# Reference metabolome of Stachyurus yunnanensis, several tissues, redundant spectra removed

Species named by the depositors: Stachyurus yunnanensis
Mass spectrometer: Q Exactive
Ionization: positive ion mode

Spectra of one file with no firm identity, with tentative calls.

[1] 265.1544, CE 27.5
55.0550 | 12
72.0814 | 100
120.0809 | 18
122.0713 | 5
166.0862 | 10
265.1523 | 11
[M+H]+ of C14H20N2O3; probably Valylphenylalanine, CC(C)C(N)C(=O)NC(Cc1ccccc1)C(=O)O or a near isomer. Class: Carboxylic acids and derivatives.
Candidates for C14H20N2O3 [M+H]+, with the chance of each: 77% Valylphenylalanine, CC(C)C(N)C(=O)NC(Cc1ccccc1)C(=O)O; 23% other
Peaks: 55.0550 = C4H7+; 72.0814 = C4H10N+ (C10H11NO3 lost); 120.0809 = C8H10N+ (C6H11NO3 lost); 166.0862 = C9H12NO2+ (C5H9NO lost); 265.1523 = C14H21N2O3+ precursor

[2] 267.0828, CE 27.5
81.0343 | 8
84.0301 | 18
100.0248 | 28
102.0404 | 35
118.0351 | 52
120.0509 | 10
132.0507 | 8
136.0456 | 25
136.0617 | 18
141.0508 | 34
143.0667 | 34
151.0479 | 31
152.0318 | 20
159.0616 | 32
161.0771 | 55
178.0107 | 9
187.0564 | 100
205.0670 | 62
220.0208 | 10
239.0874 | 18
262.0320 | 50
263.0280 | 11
Precursor loses CO to 239.0874. By mass alone: 136.0617 C5H6N5+. No formula scored well. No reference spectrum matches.

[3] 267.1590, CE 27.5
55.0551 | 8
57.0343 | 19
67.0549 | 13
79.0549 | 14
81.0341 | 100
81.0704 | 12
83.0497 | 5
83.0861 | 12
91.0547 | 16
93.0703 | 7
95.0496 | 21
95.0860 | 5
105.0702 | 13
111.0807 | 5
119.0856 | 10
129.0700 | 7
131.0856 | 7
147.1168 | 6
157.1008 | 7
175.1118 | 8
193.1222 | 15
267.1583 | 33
C15H23O4+; most likely C15H22O4 as [M+H]+. No structure assigned.
Candidates for C15H22O4 [M+H]+, with the chance of each: 14% O=C(CCCCCCCc1ccco1)OCC1CO1 (in silico); 86% other
Peaks: 55.0551 = C4H7+; 57.0343 = C3H5O+; 67.0549 = C5H7+; 79.0549 = C6H7+ (C9H16O4 lost); 81.0341 = C5H5O+ (C10H18O3 lost); 81.0704 = C6H9+ (C9H14O4 lost); 83.0497 = C5H7O+ (C10H16O3 lost); 83.0861 = C6H11+ (C9H12O4 lost); 91.0547 = C7H7+ (C8H16O4 lost); 93.0703 = C7H9+ (C8H14O4 lost); 95.0496 = C6H7O+ (C9H16O3 lost); 95.0860 = C7H11+ (C8H12O4 lost); 105.0702 = C8H9+ (C7H14O4 lost); 111.0807 = C7H11O+ (C8H12O3 lost); 119.0856 = C9H11+ (C6H12O4 lost); 129.0700 = C10H9+ (C5H14O4 lost); 131.0856 = C10H11+ (C5H12O4 lost); 147.1168 = C11H15+ (C4H8O4 lost); 157.1008 = C12H13+ (C3H10O4 lost); 175.1118 = C12H15O+ (C3H8O3 lost); 193.1222 = C12H17O2+ (C3H6O2 lost); 267.1583 = C15H23O4+ precursor

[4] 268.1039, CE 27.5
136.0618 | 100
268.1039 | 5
[M+H]+ of C10H13N5O4, probably Adenosine, Nc1ncnc2c1ncn2C1OC(CO)C(O)C1O.
Candidates for C10H13N5O4 [M+H]+, with the chance of each: 84% Adenosine, Nc1ncnc2c1ncn2C1OC(CO)C(O)C1O; 16% other
Peaks: 136.0618 = C5H6N5+ protonated adenine; 268.1039 = C10H14N5O4+ precursor

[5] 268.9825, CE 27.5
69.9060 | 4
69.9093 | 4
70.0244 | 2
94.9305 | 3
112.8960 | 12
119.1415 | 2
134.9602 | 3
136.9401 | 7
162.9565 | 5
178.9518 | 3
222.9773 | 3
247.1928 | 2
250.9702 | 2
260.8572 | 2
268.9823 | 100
Reads as inorganic or metal-containing ion.

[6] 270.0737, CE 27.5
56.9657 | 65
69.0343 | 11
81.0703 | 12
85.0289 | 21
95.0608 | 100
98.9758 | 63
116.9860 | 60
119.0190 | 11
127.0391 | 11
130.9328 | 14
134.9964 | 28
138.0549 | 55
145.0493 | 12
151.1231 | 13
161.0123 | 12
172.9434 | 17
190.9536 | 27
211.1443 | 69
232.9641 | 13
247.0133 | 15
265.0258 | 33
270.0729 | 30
By mass alone: 138.0549 C7H8NO2+, 127.0391 C6H7O3+, 95.0608 C5H7N2+, 85.0289 C4H5O2+, 81.0703 C6H9+. No formula scored well. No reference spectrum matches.

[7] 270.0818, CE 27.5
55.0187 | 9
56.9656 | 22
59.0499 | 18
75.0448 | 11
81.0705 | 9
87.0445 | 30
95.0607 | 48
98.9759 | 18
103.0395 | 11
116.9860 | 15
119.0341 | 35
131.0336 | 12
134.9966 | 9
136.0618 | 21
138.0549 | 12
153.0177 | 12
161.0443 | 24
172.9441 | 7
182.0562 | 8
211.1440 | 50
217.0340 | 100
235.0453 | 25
Precursor loses H2O + NH3 to 235.0453. By mass alone: 136.0618 C5H6N5+, 119.0341 C4H7O4+, 103.0395 C4H7O3+, 87.0445 C4H7O2+, 81.0705 C6H9+, 75.0448 C3H7O2+. No formula scored well. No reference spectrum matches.

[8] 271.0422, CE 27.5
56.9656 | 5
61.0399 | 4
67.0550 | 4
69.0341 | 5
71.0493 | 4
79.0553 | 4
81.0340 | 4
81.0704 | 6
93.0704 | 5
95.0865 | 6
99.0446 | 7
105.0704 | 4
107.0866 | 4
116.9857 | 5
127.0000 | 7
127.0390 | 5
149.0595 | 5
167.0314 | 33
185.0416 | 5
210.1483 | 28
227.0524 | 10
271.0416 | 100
Tentative composition C9H12NaO8+.
Peaks: 67.0550 = C5H7+; 69.0341 = C4H5O+; 71.0493 = C4H7O+ (C5H5NaO7 lost); 79.0553 = C6H7+ (C3H5NaO8 lost); 81.0340 = C5H5O+ (C4H7NaO7 lost); 81.0704 = C6H9+ (C3H3NaO8 lost); 99.0446 = C5H7O2+ (C4H5NaO6 lost); 127.0000 = C3H4NaO4+ (C6H8O4 lost); 127.0390 = C6H7O3+ (C3H5NaO5 lost); 167.0314 = C6H8NaO4+ (C3H4O4 lost); 185.0416 = C6H10NaO5+ (C3H2O3 lost); 227.0524 = C8H12NaO6+ (CO2 lost); 271.0416 = C9H12NaO8+ precursor

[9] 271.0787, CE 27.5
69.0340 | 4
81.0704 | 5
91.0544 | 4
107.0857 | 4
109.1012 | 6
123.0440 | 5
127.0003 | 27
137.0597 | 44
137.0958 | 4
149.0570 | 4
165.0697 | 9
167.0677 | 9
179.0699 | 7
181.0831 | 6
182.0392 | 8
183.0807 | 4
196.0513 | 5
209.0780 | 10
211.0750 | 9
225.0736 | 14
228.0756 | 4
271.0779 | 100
Precursor loses CH2O2 to 225.0736. By mass alone: 107.0857 C8H11+, 91.0544 C7H7+, 81.0704 C6H9+, 69.0340 C4H5O+. Candidate ion formulas, none certain: C10H16NaO7+ (score 0.16, explains 74%). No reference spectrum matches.

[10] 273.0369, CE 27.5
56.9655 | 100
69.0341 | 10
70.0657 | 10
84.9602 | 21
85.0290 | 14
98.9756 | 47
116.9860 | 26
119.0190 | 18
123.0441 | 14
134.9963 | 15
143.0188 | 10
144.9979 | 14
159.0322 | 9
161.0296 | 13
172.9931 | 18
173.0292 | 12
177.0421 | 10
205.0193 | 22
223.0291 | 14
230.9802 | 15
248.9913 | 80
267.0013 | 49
By mass alone: 123.0441 C7H7O2+, 85.0290 C4H5O2+, 70.0657 C4H8N+, 69.0341 C4H5O+. No formula scored well. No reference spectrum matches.

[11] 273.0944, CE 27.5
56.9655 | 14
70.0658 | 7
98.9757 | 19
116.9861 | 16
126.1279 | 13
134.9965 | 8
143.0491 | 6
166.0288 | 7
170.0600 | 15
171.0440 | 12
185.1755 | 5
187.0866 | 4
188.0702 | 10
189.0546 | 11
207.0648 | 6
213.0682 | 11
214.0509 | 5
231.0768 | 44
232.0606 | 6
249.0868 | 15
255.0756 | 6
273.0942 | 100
By mass alone: 70.0658 C4H8N+. No formula scored well. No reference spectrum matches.

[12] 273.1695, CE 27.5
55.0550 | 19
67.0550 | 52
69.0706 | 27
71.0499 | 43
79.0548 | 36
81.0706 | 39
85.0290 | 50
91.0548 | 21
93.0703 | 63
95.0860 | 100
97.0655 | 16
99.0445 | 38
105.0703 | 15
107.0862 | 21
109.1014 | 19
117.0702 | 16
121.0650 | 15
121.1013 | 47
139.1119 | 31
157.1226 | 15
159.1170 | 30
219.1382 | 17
C14H25O5+; most likely C14H24O5 as [M+H]+. No structure assigned.
Peaks: 55.0550 = C4H7+; 67.0550 = C5H7+; 69.0706 = C5H9+; 71.0499 = C4H7O+; 79.0548 = C6H7+ (C8H18O5 lost); 81.0706 = C6H9+ (C8H16O5 lost); 85.0290 = C4H5O2+ (C10H20O3 lost); 91.0548 = C7H7+ (C7H18O5 lost); 93.0703 = C7H9+ (C7H16O5 lost); 95.0860 = C7H11+ (C7H14O5 lost); 97.0655 = C6H9O+ (C8H16O4 lost); 99.0445 = C5H7O2+ (C9H18O3 lost); 105.0703 = C8H9+ (C6H16O5 lost); 107.0862 = C8H11+ (C6H14O5 lost); 109.1014 = C8H13+ (C6H12O5 lost); 117.0702 = C9H9+ (C5H16O5 lost); 121.0650 = C8H9O+ (C6H16O4 lost); 121.1013 = C9H13+ (C5H12O5 lost); 139.1119 = C9H15O+ (C5H10O4 lost); 157.1226 = C9H17O2+ (C5H8O3 lost); 159.1170 = C12H15+ (C2H10O5 lost); 219.1382 = C14H19O2+ (3 H2O lost)

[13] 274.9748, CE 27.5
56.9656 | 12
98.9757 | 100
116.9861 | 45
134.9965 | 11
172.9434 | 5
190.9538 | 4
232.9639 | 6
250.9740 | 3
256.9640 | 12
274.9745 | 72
Reads as inorganic or metal-containing ion.

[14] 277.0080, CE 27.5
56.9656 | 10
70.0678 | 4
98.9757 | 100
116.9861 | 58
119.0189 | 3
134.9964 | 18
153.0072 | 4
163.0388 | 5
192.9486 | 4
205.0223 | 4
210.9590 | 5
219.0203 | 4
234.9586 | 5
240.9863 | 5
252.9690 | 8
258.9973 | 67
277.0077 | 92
Probably not a sample metabolite as such: calcium adduct ion, CaC4H13O11+.

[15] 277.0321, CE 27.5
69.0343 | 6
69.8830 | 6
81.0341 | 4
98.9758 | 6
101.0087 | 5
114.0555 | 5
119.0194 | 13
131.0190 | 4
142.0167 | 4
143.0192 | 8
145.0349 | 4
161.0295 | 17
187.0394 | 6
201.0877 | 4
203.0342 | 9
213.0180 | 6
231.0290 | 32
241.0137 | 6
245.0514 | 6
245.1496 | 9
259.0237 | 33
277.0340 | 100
By mass alone: 114.0555 C5H8NO2+, 81.0341 C5H5O+. No formula scored well. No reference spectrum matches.

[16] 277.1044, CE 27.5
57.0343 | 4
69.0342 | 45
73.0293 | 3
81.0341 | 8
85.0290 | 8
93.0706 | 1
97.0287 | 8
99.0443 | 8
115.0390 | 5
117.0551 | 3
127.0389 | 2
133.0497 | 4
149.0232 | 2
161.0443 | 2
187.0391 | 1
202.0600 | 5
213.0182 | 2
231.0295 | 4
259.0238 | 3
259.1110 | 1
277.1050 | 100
Tentative composition C13H18NaO5+.
Peaks: 57.0343 = C3H5O+; 69.0342 = C4H5O+; 73.0293 = C3H5O2+; 81.0341 = C5H5O+ (C8H13NaO4 lost); 85.0290 = C4H5O2+ (C9H13NaO3 lost); 97.0287 = C5H5O2+ (C8H13NaO3 lost); 99.0443 = C5H7O2+ (C8H11NaO3 lost); 115.0390 = C5H7O3+ (C8H11NaO2 lost); 117.0551 = C5H9O3+ (C8H9NaO2 lost); 133.0497 = C5H9O4+ (C8H9NaO lost); 149.0232 = C8H5O3+ (C5H13NaO2 lost); 161.0443 = C6H9O5+ (C7H9Na lost); 202.0600 = C10H11NaO3+•; 277.1050 = C13H18NaO5+ precursor

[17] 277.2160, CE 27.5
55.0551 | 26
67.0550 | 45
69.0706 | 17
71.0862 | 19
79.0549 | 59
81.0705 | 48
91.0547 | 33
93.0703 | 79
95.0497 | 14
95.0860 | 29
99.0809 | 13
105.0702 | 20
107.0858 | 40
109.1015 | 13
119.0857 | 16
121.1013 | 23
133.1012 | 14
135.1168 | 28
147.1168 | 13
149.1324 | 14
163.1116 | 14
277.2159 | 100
A weak lead: FA 18:3;O, C18H30O3, [M+H-H2O]+.
Peaks: 55.0551 = C4H7+; 67.0550 = C5H7+; 69.0706 = C5H9+; 71.0862 = C5H11+; 79.0549 = C6H7+ (C12H22O2 lost); 81.0705 = C6H9+ (C12H20O2 lost); 91.0547 = C7H7+ (C11H22O2 lost); 93.0703 = C7H9+ (C11H20O2 lost); 95.0497 = C6H7O+ (C12H22O lost); 95.0860 = C7H11+ (C11H18O2 lost); 99.0809 = C6H11O+ (C12H18O lost); 105.0702 = C8H9+ (C10H20O2 lost); 107.0858 = C8H11+ (C10H18O2 lost); 109.1015 = C8H13+ (C10H16O2 lost); 119.0857 = C9H11+ (C9H18O2 lost); 121.1013 = C9H13+ (C9H16O2 lost); 133.1012 = C10H13+ (C8H16O2 lost); 135.1168 = C10H15+ (C8H14O2 lost); 147.1168 = C11H15+ (C7H14O2 lost); 149.1324 = C11H17+ (C7H12O2 lost); 163.1116 = C11H15O+ (C7H14O lost); 277.2159 = C18H29O2+ precursor

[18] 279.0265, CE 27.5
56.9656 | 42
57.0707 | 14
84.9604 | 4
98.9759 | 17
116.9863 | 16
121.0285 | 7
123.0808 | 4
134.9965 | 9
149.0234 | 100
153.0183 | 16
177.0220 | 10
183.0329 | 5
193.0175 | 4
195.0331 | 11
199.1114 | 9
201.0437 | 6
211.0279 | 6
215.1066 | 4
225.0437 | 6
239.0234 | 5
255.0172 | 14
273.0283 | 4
Probably not a sample metabolite as such: calcium adduct ion, CaC4H16N2O7Cl+.

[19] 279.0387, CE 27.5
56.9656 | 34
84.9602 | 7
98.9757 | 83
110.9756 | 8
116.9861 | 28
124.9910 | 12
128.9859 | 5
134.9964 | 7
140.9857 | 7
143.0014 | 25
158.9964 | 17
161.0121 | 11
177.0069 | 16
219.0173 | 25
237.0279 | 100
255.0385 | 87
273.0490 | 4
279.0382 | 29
Probably not a sample metabolite as such: calcium adduct ion, CaC8H15O8+.

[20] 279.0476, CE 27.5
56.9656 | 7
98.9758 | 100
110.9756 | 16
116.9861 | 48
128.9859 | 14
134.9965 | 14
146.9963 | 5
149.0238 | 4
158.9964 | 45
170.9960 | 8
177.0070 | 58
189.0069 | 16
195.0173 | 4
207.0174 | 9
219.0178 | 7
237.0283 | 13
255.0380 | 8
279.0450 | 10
Probably not a sample metabolite as such: calcium adduct ion, CaC5H16N2O7Na+.

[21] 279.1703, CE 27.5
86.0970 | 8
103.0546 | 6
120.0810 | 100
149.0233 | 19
Tentatively H-Ile-Phe, CCC(C)C(N)C(=O)NC(Cc1ccccc1)C(=O)O or a related isomer (C15H22N2O3, [M+H]+). Class: Carboxylic acids and derivatives.
Candidates for C15H22N2O3 [M+H]+, with the chance of each: 12% H-Leu-Phe-OH, CC(C)CC(N)C(=O)NC(Cc1ccccc1)C(=O)O; 6% H-Phe-Leu-OH, CC(C)CC(NC(=O)C(N)Cc1ccccc1)C(=O)O; 5% H-Ile-Phe, CCC(C)C(N)C(=O)NC(Cc1ccccc1)C(=O)O; 3% Phenylalanylisoleucine, CCC(C)C(NC(=O)C(N)Cc1ccccc1)C(=O)O; 74% other
Peaks: 86.0970 = C5H12N+ (C10H11NO3 lost); 103.0546 = C8H7+ (C7H16N2O3 lost); 120.0810 = C8H10N+ (C7H13NO3 lost); 149.0233 = C8H5O3+ (C7H18N2 lost)

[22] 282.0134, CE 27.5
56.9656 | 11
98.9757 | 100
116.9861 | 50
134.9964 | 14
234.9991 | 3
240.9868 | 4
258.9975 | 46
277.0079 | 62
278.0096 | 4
Probably not a sample metabolite as such: calcium adduct ion, CaC6H12NO9+.
